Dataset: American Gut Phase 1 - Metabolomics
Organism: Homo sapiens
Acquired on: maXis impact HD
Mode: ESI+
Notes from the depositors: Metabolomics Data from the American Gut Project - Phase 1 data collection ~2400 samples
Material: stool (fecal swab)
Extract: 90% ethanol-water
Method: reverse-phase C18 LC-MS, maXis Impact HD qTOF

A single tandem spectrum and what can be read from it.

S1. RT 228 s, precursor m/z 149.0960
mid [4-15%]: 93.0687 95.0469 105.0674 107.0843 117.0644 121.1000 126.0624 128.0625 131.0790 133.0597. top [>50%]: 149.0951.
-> C10H13O+; most likely C10H12O as [M+H]+. No structure assigned.
